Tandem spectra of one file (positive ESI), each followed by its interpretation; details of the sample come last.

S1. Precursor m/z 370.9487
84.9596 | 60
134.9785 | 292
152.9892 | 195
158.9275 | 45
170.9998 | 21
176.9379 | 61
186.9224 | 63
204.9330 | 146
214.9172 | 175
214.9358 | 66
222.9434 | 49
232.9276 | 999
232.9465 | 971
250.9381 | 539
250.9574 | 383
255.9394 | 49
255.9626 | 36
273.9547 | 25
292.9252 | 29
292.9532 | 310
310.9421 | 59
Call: Reads as inorganic or metal-containing ion. Elutes at 21 s.

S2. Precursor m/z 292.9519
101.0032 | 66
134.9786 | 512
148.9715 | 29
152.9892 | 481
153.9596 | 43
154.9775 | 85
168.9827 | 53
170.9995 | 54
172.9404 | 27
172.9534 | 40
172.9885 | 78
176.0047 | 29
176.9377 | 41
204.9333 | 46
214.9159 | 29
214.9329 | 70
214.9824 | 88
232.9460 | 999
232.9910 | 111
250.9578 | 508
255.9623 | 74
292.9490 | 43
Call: Reads as inorganic or metal-containing ion. Elutes at 22 s.

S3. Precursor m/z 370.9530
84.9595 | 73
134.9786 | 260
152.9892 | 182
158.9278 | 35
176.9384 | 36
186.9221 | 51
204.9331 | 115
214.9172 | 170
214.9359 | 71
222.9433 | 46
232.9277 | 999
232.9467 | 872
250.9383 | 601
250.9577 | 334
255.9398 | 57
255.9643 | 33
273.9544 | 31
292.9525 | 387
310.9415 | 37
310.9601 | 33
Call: Reads as inorganic or metal-containing ion. Elutes at 22 s.

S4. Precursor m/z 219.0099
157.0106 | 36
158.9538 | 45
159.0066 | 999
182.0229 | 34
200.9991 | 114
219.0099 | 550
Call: Mass differences fit H2O to 200.9991. Candidate ion formulas, none certain: C6H8ClN4OS+ 0.76. The first would be C6H7ClN4OS as [M+H]+. If C6H8ClN4OS+: assigned ions: 200.9991 C6H6ClN4S+, 159.0066 C4H4ClN4O+. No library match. Elutes at 23 s.

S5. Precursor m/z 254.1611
98.0599 | 20
116.0052 | 18
125.0709 | 31
146.0067 | 32
166.1340 | 26
167.1180 | 72 = C9H15N2O+ (loss of C2H5N3O)
194.1286 | 222 = C10H16N3O+ (loss of CH4N2O)
195.1126 | 846 = C10H15N2O2+ (loss of CH5N3)
220.1086 | 21
237.1338 | 58 = C11H17N4O2+ (loss of NH3)
254.1610 | 999 = C11H20N5O2+ precursor
Call: [M+H]+ of C11H19N5O2; a weak lead is Verpacamide A, NC(N)=NCCCC1NC(=O)C2CCCN2C1=O or something close to it. Likely class: Carboxylic acids and derivatives. Elutes at 23 s.
Chance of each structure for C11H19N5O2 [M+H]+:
Verpacamide A, NC(N)=NCCCC1NC(=O)C2CCCN2C1=O, p=60%
other, p=40%

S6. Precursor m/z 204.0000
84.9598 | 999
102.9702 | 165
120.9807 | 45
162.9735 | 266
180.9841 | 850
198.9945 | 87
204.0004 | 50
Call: Reads as inorganic or metal-containing ion. Elutes at 43 s.

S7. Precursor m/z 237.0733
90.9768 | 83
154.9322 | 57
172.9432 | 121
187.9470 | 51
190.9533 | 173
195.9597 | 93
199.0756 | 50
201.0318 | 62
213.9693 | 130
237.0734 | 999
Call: The ion is C10H14NaO5+. Another ion of the same compound would help confirm this. Elutes at 96 s.

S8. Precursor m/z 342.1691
144.0805 | 31 = C10H10N+ (loss of C10H14O4)
145.0843 | 24
207.0803 | 14
209.0958 | 14
219.0801 | 14
222.0671 | 13
235.0752 | 13
237.0906 | 65 = C16H13O2+ (loss of C4H11NO2)
265.0856 | 392 = C17H13O3+ (loss of C3H11NO)
279.1010 | 19
282.0883 | 95 = C17H14O4+•
284.1034 | 19
297.1118 | 562 = C18H17O4+ (loss of C2H7N)
299.1271 | 69 = C18H19O4+ (loss of C2H5N)
342.1684 | 999 = C20H24NO4+ precursor
Call: The ion is C20H24NO4+. Likely class: Aporphines. Elutes at 174 s.
Chance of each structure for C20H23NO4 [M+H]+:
Magnoflorine, COc1cc2c3c(c1[O-])-c1c(ccc(OC)c1O)CC3[N+](C)(C)CC2, p=30%
other, p=70%

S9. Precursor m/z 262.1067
90.9766 | 83
145.0647 | 49 = C10H9O+ (loss of C4H7NO3)
163.0750 | 20
173.0591 | 64 = C11H9O2+ (loss of C3H7NO2)
189.0547 | 41 = C11H9O3+ (loss of C3H7NO)
191.0704 | 66 = C11H11O3+ (loss of C3H5NO)
203.0702 | 29
221.0807 | 954 = C12H13O4+ (loss of C2H3N)
244.0659 | 182
262.1071 | 999 = C14H16NO4+ precursor
Call: Ion formula probably C14H16NO4+. Another ion of the same compound would help confirm this. Elutes at 176 s.

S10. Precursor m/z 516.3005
81.0337 | 48 = C5H5O+
83.0492 | 107 = C5H7O+
87.0439 | 408 = C4H7O2+
89.0596 | 999 = C4H9O2+
95.0489 | 73 = C6H7O+
99.0439 | 383 = C5H7O2+
111.0440 | 257 = C6H7O2+
125.0599 | 109 = C7H9O2+
129.0535 | 55 = C6H9O3+
131.0703 | 81 = C6H11O3+
133.0857 | 514 = C6H13O3+
137.0597 | 56 = C8H9O2+
151.0969 | 50 = C6H15O4+
155.0702 | 232 = C8H11O3+
173.0806 | 75 = C8H13O4+
177.1125 | 144 = C8H17O4+
243.1212 | 61
261.1332 | 106 = C12H21O6+
305.1584 | 100
349.1864 | 50
499.2741 | 519 = C22H43O12+ (loss of NH3)
499.3424 | 67
Call: Ion formula probably C22H46NO12+. Elutes at 182 s.
Chance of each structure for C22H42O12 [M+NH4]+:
OCCOCCOCCOCCOC1COC2C(OCCOCCOCCOCCO)COC12, p=28%
O=C(CCCCC(=O)OCCOCCOCCOCCO)OCCOCCOCCOCCO, p=6%
OCCOCCOCCOCCOCCOC1COC2C(OCCOCCOCCO)COC12 (in silico), p=3%
other, p=63%

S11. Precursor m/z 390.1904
149.0230 | 45 = C8H5O3+
190.0864 | 33
263.1066 | 107 = C18H15O2+ (loss of C3H13NO4)
281.1174 | 156 = C18H17O3+ (loss of C3H11NO3)
283.0963 | 732
291.1013 | 303 = C19H15O3+ (loss of C2H13NO3)
299.1284 | 36
309.1118 | 999 = C19H17O4+ (loss of C2H11NO2)
327.1228 | 329 = C19H19O5+ (loss of C2H9NO)
345.1328 | 262 = C19H21O6+ (loss of C2H7N)
Call: Ion C21H28NO6+, likely [M+NH4]+ of C21H24O6; structure open. Elutes at 200 s.

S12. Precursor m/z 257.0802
77.9354 | 18
97.9004 | 19
109.1031 | 21
119.0488 | 30 = C8H7O+ (loss of C7H6O3)
123.0436 | 21
124.9708 | 17
135.1165 | 127
137.0232 | 532 = C7H5O3+ (loss of C8H8O)
147.0439 | 294 = C9H7O2+ (loss of C6H6O2)
155.0335 | 31 = C7H7O4+ (loss of C8H6)
194.1536 | 203
211.0744 | 69 = C14H11O2+ (loss of CH2O2)
239.0703 | 77 = C15H11O3+ (loss of H2O)
242.0570 | 24
257.0804 | 999 = C15H13O4+ precursor
Call: Likely isoliquiritigenin, O=C(C=Cc1ccc(O)cc1)c1ccc(O)cc1O or a close isomer (C15H12O4, [M+H]+). Likely class: Linear 1,3-diarylpropanoids. Elutes at 204 s.
Chance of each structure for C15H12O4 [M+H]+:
isoliquiritigenin, O=C(C=Cc1ccc(O)cc1)c1ccc(O)cc1O, p=20%
Liquiritigenin, O=C1CC(c2ccc(O)cc2)Oc2cc(O)ccc21, p=12%
other, p=68%

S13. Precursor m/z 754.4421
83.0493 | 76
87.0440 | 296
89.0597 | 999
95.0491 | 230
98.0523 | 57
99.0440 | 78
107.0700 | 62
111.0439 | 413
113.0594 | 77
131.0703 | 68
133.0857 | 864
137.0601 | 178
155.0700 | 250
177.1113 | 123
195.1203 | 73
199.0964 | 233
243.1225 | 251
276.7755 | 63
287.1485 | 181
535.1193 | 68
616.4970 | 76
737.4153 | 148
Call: Mass differences fit NH3 to 737.4153. Candidate ion formulas, none certain: C32H68NO18+ 0.56. The first would be C32H64O18 as [M+NH4]+. If C32H68NO18+: peaks explained: 737.4153 C32H65O18+, 287.1485 C14H23O6+, 243.1225 C12H19O5+, 199.0964 C10H15O4+, 177.1113 C8H17O4+, 155.0700 C8H11O3+, 137.0601 C8H9O2+, 133.0857 C6H13O3+, 131.0703 C6H11O3+, 113.0594 C6H9O2+, 111.0439 C6H7O2+, 107.0700 C4H11O3+, 99.0440 C5H7O2+, 95.0491 C6H7O+, 89.0597 C4H9O2+, 87.0440 C4H7O2+, 83.0493 C5H7O+. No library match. Elutes at 205 s.

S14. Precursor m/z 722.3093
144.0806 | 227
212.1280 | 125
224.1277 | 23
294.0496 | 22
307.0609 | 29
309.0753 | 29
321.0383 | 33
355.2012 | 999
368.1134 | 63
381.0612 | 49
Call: Fragments with one fitting formula: 144.0806 C10H10N+. Candidate ion formulas, none certain: C38H48N3O9S+ 0.15. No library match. Elutes at 212 s.

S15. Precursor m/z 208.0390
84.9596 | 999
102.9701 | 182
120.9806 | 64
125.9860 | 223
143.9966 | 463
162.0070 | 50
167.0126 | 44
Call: Likely calcium adduct ion: CaC7H10N3O2+. Elutes at 226 s.

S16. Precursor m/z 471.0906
169.0466 | 200 = C6H10NaO4+
325.0314 | 999 = C15H10NaO7+ (loss of C6H10O4)
354.2687 | 62
426.7148 | 57
460.6693 | 65
471.0883 | 756 = C21H20NaO11+ precursor
Call: [M+Na]+ of C21H20O11; a weak lead is quercitrin, CC1OC(Oc2c(-c3ccc(O)c(O)c3)oc3cc(O)cc(O)c3c2=O)C(O)C(O)C1O or something close to it. This scan alone may not settle the call. Elutes at 235 s.
Chance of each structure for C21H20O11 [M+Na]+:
quercitrin, CC1OC(Oc2c(-c3ccc(O)c(O)c3)oc3cc(O)cc(O)c3c2=O)C(O)C(O)C1O, p=39%
quercetin 3-O-rhamnofuranoside, CC(O)C1OC(Oc2c(-c3ccc(O)c(O)c3)oc3cc(O)cc(O)c3c2=O)C(O)C1O, p=4%
other, p=57%

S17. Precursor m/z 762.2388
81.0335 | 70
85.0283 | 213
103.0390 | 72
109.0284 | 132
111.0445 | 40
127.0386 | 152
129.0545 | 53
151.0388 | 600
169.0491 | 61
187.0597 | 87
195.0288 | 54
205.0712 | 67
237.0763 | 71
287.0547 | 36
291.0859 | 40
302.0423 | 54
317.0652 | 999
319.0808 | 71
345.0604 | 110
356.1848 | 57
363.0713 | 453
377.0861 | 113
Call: Fragments with one fitting formula: 169.0491 C8H9O4+, 129.0545 C6H9O3+, 127.0386 C6H7O3+, 109.0284 C6H5O2+, 103.0390 C4H7O3+, 85.0283 C4H5O2+, 81.0335 C5H5O+. Formula: undetermined. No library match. Elutes at 237 s.

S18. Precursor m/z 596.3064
85.0286 | 85 = C4H5O2+
119.0856 | 53 = C9H11+
133.1007 | 88 = C10H13+
161.1323 | 999 = C12H17+
171.1160 | 62 = C13H15+
317.1916 | 74
335.2003 | 731
345.1871 | 89
353.2105 | 904 = C23H29O3+
363.1949 | 205
371.2224 | 394
375.7237 | 70
381.2056 | 175
417.2271 | 138 = C24H33O6+ (loss of C6H13NO5)
579.2796 | 470 = C30H43O11+ (loss of NH3)
Call: [M+NH4]+ of C30H42O11; a weak lead is Hellebrigenin glucoside, CC12CCC3C(CCC4(O)CC(OC5OC(CO)C(O)C(O)C5O)CCC34C=O)C1(O)CCC2c1ccc(=O)oc1 or something close to it. Likely class: Steroids and steroid derivatives. Elutes at 240 s.
Chance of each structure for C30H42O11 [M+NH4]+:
Hellebrigenin glucoside, CC12CCC3C(CCC4(O)CC(OC5OC(CO)C(O)C(O)C5O)CCC34C=O)C1(O)CCC2c1ccc(=O)oc1, p=54%
CC12CCC3C(CCC4CC(OC5OC(CO)C(O)C(O)C5O)CCC43C=O)C1(O)CC(O)C2c1ccc(=O)oc1, p=5%
other, p=41%

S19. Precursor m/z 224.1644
88.0756 | 270 = C4H10NO+ (loss of C9H12O)
95.0855 | 42 = C7H11+ (loss of C6H11NO2)
109.1011 | 999 = C8H13+ (loss of C5H9NO2)
111.1167 | 72 = C8H15+ (loss of C5H7NO2)
113.9636 | 200
114.0549 | 209 = C5H8NO2+ (loss of C8H14)
131.9742 | 58
137.0959 | 145 = C9H13O+ (loss of C4H9NO)
141.9584 | 124
155.9754 | 21
159.9689 | 166
168.1386 | 45 = C10H18NO+ (loss of C3H4O)
182.9847 | 24
200.9725 | 25
224.1644 | 496 = C13H22NO2+ precursor
Call: Ion formula probably C13H22NO2+. Elutes at 250 s.

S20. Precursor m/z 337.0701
263.0697 | 103 = C17H11O3+ (loss of C2H2O3)
291.0651 | 172 = C18H11O4+ (loss of CH2O2)
319.0597 | 999 = C19H11O5+ (loss of H2O)
337.0686 | 60 = C19H13O6+ precursor
Call: Ion C19H13O6+, likely [M+H]+ of C19H12O6; structure open. Elutes at 252 s.
Chance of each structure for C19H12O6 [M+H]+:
O=C1c2c(O)cccc2C(O)C12Oc1ccc3cccc(O)c3c1O2, p=10%
other, p=90%

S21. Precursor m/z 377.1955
107.0490 | 483 = C7H7O+ hydroxybenzyl
133.0647 | 77 = C9H9O+
145.0646 | 42 = C10H9O+
147.0806 | 25
161.0594 | 54 = C10H9O2+
167.0701 | 999 = C9H11O3+ (*Cc1cc(OC)c(O)c(OC)c1)
168.0775 | 23
187.1115 | 94 = C13H15O+ (loss of C8H14O5)
193.0856 | 494 = C11H13O3+ (loss of C10H16O3)
203.1067 | 29
207.1013 | 125 = C12H15O3+ (loss of C9H14O3)
221.1167 | 23
341.1746 | 56 = C21H25O4+ (loss of 2 H2O)
Call: Likely Diarylcomosol III, COc1cc(CCC(O)CC(O)CCc2ccc(O)cc2)cc(OC)c1O (C21H28O6, [M+H]+). Likely class: Diarylheptanoids. Elutes at 267 s.
Chance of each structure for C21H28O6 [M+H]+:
Diarylcomosol III, COc1cc(CCC(O)CC(O)CCc2ccc(O)cc2)cc(OC)c1O, p=77%
other, p=23%

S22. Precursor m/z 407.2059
107.0491 | 29
131.0489 | 52 = C9H7O+
133.0644 | 32
137.0596 | 838 = C8H9O2+
151.0753 | 22
159.0813 | 21
161.0599 | 45 = C10H9O2+
163.0752 | 251 = C10H11O2+
167.0701 | 999 = C9H11O3+
175.0755 | 32
177.0904 | 31
181.0855 | 34
185.0963 | 46 = C13H13O+
193.0857 | 577 = C11H13O3+
203.1069 | 44 = C13H15O2+
207.1012 | 139 = C12H15O3+
215.1054 | 29
217.1221 | 189 = C14H17O2+ (loss of C8H14O5)
221.1160 | 31
247.1319 | 36
371.1855 | 51 = C22H27O5+ (loss of 2 H2O)
Call: Tentatively COc1cc(CCC(O)CC(O)CCc2cc(OC)c(O)c(OC)c2)ccc1O (C22H30O7, [M+H]+). Likely class: Diarylheptanoids. Elutes at 272 s.
Chance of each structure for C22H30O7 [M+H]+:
COc1cc(CCC(O)CC(O)CCc2cc(OC)c(O)c(OC)c2)ccc1O, p=66%
other, p=34%

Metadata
Instrument: Q Exactive
Treatment: post-column ammonium acetate
Material: NIH natural product standard mixture
Title: IIN - NIH Natural Products Post-Column Salt-Addition
Keywords: NIH Natural Product Library, MS/MS, Salt Adducts, Ion Identity Networking
